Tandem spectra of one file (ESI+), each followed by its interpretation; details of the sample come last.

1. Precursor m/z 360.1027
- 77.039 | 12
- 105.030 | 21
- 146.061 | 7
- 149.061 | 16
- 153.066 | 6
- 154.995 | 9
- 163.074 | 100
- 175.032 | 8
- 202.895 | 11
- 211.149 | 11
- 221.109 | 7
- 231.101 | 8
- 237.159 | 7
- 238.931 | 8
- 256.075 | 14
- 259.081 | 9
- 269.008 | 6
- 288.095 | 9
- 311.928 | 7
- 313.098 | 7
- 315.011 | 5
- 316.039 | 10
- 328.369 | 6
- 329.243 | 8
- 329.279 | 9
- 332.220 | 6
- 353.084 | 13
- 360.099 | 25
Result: Fragments with one fitting formula: 77.039 C6H5+. Ranked ion formulas (unconfirmed): C17H18N3O4S+ (score 0.17, explains 66%). Retention time: 69 s.

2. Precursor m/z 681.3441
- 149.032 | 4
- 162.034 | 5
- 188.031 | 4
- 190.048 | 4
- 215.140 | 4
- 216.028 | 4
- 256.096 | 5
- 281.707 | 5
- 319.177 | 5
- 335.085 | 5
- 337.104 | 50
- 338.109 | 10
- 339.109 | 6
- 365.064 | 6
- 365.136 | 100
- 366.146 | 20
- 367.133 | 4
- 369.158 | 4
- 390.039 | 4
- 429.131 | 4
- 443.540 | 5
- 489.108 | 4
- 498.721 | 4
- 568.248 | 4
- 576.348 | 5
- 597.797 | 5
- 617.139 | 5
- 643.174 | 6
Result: Ranked ion formulas (unconfirmed): C42H49O8+ (score 0.15, explains 74%). Retention time: 159 s.

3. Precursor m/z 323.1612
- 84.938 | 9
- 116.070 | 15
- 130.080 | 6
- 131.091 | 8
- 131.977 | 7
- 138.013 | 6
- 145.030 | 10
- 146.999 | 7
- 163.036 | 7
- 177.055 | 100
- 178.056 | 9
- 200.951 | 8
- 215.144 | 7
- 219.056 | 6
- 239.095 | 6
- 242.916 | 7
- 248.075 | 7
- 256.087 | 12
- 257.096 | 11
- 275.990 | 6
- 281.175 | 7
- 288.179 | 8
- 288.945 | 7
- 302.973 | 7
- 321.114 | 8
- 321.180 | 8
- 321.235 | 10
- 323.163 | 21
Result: Best ion formula, uncertain: C16H23N2O5+. Confidence 0.59. Retention time: 120 s.

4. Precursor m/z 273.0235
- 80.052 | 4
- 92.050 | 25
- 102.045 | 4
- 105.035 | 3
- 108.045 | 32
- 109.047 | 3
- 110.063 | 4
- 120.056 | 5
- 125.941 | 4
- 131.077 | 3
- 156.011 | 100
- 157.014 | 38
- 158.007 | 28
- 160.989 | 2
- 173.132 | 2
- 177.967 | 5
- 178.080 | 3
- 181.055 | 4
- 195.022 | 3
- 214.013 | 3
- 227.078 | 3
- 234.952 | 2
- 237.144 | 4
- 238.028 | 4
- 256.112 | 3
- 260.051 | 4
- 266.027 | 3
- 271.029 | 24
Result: No confident match or formula. Retention time: 135 s.

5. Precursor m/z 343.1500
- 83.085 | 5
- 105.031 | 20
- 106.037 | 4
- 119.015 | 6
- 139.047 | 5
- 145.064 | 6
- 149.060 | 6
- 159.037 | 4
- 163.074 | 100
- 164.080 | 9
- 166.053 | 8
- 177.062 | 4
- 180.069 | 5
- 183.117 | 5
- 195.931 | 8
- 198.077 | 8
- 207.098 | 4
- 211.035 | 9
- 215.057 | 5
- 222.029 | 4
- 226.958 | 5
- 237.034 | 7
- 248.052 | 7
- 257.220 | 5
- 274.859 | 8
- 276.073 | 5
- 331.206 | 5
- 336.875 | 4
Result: Fragments with one fitting formula: 83.085 C6H11+. Ranked ion formulas (unconfirmed): C15H23N2O7+ (score 0.11, explains 66%). Retention time: 39 s.

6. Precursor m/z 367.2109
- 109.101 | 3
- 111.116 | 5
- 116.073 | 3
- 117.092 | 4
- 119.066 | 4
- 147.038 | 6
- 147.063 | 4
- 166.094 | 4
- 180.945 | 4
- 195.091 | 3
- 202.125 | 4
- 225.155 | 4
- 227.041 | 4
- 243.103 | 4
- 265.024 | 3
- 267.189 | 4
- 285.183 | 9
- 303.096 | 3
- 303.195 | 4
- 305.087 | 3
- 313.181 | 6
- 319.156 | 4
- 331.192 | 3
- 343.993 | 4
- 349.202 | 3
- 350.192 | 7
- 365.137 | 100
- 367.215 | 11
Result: Best ion formula, uncertain: C20H31O6+. A better scan would help confirm this. Much of the strong signal is not assigned to this ion. Retention time: 170 s.

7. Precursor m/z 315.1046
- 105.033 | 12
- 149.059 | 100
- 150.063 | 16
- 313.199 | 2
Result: Unknown. Retention time: 162 s.

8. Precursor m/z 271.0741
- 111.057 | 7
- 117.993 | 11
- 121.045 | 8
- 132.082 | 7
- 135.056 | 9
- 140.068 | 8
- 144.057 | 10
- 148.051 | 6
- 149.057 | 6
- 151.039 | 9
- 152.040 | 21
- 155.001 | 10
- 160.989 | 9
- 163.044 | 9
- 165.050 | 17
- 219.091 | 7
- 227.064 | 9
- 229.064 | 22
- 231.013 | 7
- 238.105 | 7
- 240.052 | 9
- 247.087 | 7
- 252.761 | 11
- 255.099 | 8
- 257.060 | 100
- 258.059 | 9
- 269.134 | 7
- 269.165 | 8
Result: Neutral losses: C2H2O to 229.064. Fragments with one fitting formula: 111.057 C5H7N2O+. Ranked ion formulas (unconfirmed): C11H15N2O4S+ (score 0.09, explains 57%). Retention time: 149 s.

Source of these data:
Species: Homo sapiens
MS platform: impact
Sample metadata: extract: ethanol-water (9:1); clinical group: healthy; method: C18 reverse phase, ESI positive, Maxis Impact HD; time: day 12; material: feces
Dataset: Malawi Legume Study
Keywords: Stool, metabolomics
MassIVE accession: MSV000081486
